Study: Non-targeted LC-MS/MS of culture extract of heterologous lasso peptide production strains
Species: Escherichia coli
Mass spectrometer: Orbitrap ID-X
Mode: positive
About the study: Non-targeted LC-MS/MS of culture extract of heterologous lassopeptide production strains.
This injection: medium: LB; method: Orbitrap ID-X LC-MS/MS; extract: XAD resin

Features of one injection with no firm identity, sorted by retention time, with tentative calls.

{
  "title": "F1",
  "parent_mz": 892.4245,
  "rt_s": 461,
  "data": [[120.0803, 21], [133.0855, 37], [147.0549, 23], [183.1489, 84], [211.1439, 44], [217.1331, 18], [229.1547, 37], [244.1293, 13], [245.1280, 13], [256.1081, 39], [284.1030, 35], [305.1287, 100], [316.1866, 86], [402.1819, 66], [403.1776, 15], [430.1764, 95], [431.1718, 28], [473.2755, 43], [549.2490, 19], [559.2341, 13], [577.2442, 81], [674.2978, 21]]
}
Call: Fragments: 316.1866 C14H26N3O5+, 305.1287 C19H17N2O2+, 256.1081 C14H14N3O2+, 229.1547 C11H21N2O3+, 211.1439 C11H19N2O2+, 183.1489 C10H19N2O+. Ion formula probably C48H58N7O10+. Estimated probability 0.54.

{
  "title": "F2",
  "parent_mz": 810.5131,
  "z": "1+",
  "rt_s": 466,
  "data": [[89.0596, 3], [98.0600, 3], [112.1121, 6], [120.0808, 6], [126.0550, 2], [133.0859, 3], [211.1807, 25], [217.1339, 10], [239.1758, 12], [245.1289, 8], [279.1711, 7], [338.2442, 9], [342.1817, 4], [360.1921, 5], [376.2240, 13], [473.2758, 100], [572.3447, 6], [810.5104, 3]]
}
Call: Small ions: 120.0808 C8H10N+, 112.1121 C7H14N+.

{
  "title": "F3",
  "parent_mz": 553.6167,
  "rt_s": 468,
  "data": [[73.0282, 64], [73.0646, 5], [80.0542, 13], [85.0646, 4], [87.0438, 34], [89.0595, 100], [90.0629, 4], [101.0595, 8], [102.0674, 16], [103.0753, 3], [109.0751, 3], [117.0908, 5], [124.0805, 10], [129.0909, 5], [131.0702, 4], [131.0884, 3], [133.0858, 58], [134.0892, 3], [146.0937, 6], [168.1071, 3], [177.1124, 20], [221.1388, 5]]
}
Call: Small ions: 133.0858 C6H13O3+, 101.0595 C5H9O2+, 89.0595 C4H9O2+, 87.0438 C4H7O2+, 73.0282 C3H5O2+. Commonly read as 133.0858 (polyethylene glycol unit), 89.0595 (polyethylene glycol unit), though other structures fit.

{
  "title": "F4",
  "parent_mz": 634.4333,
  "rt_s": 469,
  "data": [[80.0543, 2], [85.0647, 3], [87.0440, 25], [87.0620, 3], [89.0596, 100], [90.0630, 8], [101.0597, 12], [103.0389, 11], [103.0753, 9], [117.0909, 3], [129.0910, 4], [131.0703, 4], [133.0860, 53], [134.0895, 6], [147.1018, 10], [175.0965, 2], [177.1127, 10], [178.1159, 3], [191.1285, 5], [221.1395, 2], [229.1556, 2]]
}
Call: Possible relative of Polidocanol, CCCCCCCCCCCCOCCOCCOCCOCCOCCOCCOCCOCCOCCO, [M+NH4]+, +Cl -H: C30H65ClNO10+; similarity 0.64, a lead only. Ranked ion formulas (unconfirmed): C36H60NO8+, score 0.59. If C36H60NO8+: fragment formulas: 101.0597 C5H9O2+, 87.0440 C4H7O2+.

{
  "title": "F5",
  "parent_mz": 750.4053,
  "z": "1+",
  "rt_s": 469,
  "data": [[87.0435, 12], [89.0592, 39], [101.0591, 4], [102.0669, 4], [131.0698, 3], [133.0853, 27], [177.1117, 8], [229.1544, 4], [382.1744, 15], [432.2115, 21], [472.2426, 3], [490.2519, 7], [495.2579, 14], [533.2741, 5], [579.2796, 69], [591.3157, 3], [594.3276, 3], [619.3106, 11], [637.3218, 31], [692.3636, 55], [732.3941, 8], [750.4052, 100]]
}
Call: Ranked ion formulas (unconfirmed): C37H61NNaO13+, score 0.10. Neutral losses: H2O to 732.3941. Small ions: 89.0592 C4H9O2+, 87.0435 C4H7O2+. Commonly read as 89.0592 (polyethylene glycol unit), though other structures fit.

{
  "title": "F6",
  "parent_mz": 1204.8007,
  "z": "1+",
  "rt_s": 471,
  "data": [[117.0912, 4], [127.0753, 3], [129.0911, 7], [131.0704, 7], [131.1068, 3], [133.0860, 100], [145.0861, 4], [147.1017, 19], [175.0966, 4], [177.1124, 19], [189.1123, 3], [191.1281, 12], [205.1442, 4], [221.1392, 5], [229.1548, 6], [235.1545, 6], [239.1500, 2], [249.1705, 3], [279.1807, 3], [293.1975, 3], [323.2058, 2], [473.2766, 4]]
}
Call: Small ions: 147.1017 C7H15O3+, 133.0860 C6H13O3+, 131.0704 C6H11O3+, 129.0911 C7H13O2+. Commonly read as 133.0860 (polyethylene glycol unit), though other structures fit.

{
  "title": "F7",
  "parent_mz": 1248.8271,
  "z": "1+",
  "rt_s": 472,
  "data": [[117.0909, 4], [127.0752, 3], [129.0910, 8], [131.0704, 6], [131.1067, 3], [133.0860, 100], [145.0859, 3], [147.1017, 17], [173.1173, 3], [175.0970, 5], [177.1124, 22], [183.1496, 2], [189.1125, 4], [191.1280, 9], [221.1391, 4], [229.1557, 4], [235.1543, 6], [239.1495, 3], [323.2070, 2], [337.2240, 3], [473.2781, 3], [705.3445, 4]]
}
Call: Small ions: 147.1017 C7H15O3+, 133.0860 C6H13O3+, 131.0704 C6H11O3+, 129.0910 C7H13O2+. Commonly read as 133.0860 (polyethylene glycol unit), though other structures fit.

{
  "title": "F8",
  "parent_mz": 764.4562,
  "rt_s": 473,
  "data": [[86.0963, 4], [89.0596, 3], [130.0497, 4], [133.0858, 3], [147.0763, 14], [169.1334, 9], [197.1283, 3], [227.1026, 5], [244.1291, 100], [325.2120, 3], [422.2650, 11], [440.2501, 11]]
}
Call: Ion formula probably C37H62N7O10+. Estimated probability 0.68.
